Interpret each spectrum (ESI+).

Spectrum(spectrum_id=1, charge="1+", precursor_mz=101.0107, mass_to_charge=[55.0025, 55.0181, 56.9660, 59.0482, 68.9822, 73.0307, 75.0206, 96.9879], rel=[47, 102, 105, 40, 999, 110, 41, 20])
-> Reads as inorganic or metal-containing ion. (p = 0.80). Retention time: 173 s.

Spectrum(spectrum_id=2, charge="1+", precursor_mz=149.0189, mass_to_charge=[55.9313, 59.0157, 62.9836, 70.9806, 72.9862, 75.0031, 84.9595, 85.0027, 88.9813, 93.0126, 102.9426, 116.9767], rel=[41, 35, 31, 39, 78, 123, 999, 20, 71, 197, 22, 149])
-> Reads as inorganic or metal-containing ion. (p = 0.80). Retention time: 175 s.

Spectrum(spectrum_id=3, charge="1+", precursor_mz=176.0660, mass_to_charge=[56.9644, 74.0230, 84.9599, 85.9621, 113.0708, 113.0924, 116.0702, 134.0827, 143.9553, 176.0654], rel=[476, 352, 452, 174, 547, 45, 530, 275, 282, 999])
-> No formula scored well. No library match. Retention time: 176 s.

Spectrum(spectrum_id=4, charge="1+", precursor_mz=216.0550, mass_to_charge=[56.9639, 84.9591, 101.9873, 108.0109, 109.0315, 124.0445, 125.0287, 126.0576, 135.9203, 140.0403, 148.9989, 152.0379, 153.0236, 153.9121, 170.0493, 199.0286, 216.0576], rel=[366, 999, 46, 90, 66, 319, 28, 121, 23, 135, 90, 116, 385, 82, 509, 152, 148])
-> Mass differences fit NH3 to 199.0286, CH2O2 to 170.0493, CH2O2 + H2O to 152.0379. No formula scored well. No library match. Retention time: 176 s.

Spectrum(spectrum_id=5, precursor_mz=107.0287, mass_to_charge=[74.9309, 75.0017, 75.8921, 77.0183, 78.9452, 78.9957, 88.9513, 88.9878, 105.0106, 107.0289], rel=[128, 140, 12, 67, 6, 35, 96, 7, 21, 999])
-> Mass differences fit CH2O to 77.0183, CH4O to 75.0017. No formula scored well. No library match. Retention time: 178 s.

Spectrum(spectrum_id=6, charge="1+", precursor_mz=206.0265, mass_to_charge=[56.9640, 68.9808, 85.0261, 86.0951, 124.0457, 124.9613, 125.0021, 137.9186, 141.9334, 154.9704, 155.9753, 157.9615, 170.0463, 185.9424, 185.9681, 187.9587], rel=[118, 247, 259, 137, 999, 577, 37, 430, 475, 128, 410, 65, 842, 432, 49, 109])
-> Reads as inorganic or metal-containing ion. (p = 0.65). Retention time: 178 s.

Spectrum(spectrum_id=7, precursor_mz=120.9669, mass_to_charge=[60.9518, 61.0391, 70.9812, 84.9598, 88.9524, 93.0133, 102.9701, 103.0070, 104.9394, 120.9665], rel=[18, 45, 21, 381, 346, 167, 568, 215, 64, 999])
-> Reads as inorganic or metal-containing ion. (p = 0.80). Retention time: 179 s.

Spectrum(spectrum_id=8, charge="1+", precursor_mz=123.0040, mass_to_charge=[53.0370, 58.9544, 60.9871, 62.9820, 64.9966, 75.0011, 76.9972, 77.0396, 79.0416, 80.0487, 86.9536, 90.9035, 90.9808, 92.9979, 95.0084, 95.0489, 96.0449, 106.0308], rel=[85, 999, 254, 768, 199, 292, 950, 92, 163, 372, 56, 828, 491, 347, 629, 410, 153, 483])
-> Reads as inorganic or metal-containing ion. This scan alone may not settle the call. (p = 0.75). Retention time: 180 s.

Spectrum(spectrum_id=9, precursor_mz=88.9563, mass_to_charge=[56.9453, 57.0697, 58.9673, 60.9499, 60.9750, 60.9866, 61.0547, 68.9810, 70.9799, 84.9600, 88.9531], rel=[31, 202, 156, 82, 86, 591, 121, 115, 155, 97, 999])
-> Reads as inorganic or metal-containing ion. (p = 0.80). Retention time: 181 s.

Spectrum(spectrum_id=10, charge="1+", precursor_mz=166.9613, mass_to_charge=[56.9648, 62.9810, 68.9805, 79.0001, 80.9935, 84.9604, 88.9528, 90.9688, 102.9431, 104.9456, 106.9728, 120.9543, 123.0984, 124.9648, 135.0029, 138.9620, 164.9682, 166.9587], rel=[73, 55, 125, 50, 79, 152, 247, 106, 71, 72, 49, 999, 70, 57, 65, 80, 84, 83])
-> Reads as inorganic or metal-containing ion. (p = 0.65). Retention time: 182 s.

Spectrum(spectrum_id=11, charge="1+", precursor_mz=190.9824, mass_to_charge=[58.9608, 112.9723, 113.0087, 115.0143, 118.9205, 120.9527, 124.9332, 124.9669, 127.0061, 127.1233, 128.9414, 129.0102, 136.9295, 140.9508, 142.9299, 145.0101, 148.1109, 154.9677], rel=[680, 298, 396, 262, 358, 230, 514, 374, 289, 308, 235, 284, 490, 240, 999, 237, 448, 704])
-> No formula scored well. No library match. Retention time: 185 s.

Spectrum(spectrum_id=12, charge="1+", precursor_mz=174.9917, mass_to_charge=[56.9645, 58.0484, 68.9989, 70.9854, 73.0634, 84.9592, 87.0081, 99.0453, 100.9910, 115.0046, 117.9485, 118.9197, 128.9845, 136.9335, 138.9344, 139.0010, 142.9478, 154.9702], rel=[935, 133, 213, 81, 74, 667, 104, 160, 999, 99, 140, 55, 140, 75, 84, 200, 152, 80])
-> Reads as inorganic or metal-containing ion. This scan alone may not settle the call. (p = 0.78). Retention time: 186 s.

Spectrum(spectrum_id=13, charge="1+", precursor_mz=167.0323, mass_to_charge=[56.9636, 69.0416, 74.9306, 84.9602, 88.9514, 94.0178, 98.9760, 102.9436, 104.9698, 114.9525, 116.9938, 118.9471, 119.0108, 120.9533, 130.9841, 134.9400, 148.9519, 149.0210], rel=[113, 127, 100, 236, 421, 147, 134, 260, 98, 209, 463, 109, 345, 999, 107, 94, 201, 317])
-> Reads as inorganic or metal-containing ion. (p = 0.80). Retention time: 189 s.

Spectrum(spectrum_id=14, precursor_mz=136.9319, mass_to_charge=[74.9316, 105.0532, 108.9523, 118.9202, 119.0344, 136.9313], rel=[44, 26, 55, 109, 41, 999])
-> Reads as inorganic or metal-containing ion. (p = 0.65). Retention time: 190 s.

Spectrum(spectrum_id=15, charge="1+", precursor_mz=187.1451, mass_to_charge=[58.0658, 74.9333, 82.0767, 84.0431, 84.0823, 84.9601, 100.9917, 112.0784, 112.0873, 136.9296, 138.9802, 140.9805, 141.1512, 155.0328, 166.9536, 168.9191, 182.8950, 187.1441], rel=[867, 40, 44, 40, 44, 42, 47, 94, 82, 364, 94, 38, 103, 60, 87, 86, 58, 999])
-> Tentatively 2,2,6,6-tetramethyl-4-nitropiperidine, CC1(C)CC([N+](=O)[O-])CC(C)(C)N1 (C9H18N2O2, [M+H]+). This scan alone may not settle the call. (p = 0.57). Retention time: 191 s.
Annotated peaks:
  187.1441 = C9H19N2O2+ precursor
  58.0658 = C3H8N+
Chance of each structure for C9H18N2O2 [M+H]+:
  0.57 2,2,6,6-tetramethyl-4-nitropiperidine, CC1(C)CC([N+](=O)[O-])CC(C)(C)N1
  0.43 other

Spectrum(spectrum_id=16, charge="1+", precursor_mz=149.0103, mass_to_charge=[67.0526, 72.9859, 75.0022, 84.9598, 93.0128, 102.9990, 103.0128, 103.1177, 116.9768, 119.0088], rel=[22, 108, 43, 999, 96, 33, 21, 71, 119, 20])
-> Reads as inorganic or metal-containing ion. (p = 0.80). Retention time: 191 s.

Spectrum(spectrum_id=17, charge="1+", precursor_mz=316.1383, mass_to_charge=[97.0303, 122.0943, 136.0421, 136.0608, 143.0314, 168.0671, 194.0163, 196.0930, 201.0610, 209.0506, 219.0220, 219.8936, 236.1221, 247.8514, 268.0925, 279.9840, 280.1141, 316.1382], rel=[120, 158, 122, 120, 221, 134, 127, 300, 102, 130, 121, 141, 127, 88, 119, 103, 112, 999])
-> Ion formula C12H23NNaO7+; adduct and structure open. This ion alone may not settle the call. Retention time: 193 s.

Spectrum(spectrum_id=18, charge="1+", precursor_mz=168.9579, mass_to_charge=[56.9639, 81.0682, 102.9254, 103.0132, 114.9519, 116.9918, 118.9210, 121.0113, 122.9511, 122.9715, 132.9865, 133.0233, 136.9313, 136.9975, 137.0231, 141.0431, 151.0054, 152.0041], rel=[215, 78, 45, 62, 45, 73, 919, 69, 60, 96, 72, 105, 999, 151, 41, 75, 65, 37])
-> Reads as inorganic or metal-containing ion. (p = 0.80). Retention time: 194 s.

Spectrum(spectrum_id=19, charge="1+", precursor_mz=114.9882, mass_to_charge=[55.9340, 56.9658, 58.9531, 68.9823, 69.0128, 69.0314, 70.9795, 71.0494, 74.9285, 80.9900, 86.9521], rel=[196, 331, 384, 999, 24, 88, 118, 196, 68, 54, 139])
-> Reads as inorganic or metal-containing ion. (p = 0.80). Retention time: 194 s.

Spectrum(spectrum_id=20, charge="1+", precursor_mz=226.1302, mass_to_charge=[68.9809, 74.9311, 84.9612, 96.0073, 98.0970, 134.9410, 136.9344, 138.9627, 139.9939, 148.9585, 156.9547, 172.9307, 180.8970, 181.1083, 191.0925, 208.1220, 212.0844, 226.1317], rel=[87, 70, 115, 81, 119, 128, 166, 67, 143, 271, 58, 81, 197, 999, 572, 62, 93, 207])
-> Likely formula C9H15N5O2 ([M+H]+, ion C9H16N5O2+). This scan alone may not settle the call. (p = 0.92). Retention time: 195 s.
Annotated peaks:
  226.1317 = C9H16N5O2+ precursor
  191.0925 = C9H11N4O+
  181.1083 = C8H13N4O+
  98.0970 = C6H12N+
  96.0073 = C4H2NO2+

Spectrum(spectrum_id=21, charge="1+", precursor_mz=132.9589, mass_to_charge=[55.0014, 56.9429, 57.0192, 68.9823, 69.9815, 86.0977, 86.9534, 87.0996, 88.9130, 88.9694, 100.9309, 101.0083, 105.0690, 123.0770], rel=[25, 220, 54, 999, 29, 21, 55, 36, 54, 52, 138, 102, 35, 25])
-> Reads as inorganic or metal-containing ion. (p = 0.80). Retention time: 196 s.

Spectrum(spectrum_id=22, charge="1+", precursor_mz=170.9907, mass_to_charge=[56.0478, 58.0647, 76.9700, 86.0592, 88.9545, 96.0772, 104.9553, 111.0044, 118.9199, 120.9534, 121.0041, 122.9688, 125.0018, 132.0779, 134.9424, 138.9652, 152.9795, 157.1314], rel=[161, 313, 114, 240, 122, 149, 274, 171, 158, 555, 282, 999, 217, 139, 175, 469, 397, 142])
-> Ion formula C4H4NaO6+; adduct and structure open. This scan alone may not settle the call. Much of the strong signal is not assigned to this ion. Retention time: 200 s.

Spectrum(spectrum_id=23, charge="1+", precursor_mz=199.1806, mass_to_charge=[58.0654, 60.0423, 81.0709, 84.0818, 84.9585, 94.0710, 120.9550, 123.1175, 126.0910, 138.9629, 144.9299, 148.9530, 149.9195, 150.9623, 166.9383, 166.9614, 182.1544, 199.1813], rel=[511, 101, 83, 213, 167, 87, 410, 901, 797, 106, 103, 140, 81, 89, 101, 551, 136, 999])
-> Tentatively N-(2,2,6,6-tetramethylpiperidin-4-yl)acetamide, CC(=O)NC1CC(C)(C)NC(C)(C)C1 (C11H22N2O, [M+H]+). Class: Piperidines. (p = 0.54). Retention time: 200 s.
Annotated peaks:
  199.1813 = C11H23N2O+ precursor
  182.1544 = C11H20NO+
  126.0910 = C7H12NO+
  123.1175 = C9H15+
  84.0818 = C5H10N+
  81.0709 = C6H9+
  58.0654 = C3H8N+
Chance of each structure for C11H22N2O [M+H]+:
  0.54 N-(2,2,6,6-tetramethylpiperidin-4-yl)acetamide, CC(=O)NC1CC(C)(C)NC(C)(C)C1
  0.46 other

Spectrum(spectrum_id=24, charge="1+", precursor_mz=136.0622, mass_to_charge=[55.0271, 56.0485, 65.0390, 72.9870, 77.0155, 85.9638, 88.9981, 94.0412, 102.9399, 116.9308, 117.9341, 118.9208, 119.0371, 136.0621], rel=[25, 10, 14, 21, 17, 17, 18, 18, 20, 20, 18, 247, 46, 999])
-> Ion formula probably C5H6N5+. Retention time: 202 s.

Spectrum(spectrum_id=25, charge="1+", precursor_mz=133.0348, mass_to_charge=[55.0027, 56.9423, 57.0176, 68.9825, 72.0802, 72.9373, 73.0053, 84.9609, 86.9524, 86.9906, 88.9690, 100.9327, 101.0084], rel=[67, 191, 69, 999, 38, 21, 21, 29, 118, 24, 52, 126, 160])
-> Likely magnesium adduct ion: MgC3H9O4+. (p = 0.74). Retention time: 204 s.

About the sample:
Species: Mus musculus
Instrument: 6545 Q-TOF LC/MS
Study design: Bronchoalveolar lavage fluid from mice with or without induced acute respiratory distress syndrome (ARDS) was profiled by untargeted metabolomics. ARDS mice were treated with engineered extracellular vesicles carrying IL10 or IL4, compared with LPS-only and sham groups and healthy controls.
Latitude and longitude as deposited: 40.00 N, 83.02 W
Health: ARDS model
Material: bronchoalveolar lavage fluid
Extract: chloroform-methanol-water (1:3:1)
Treatment: sham (no EV treatment)
Study: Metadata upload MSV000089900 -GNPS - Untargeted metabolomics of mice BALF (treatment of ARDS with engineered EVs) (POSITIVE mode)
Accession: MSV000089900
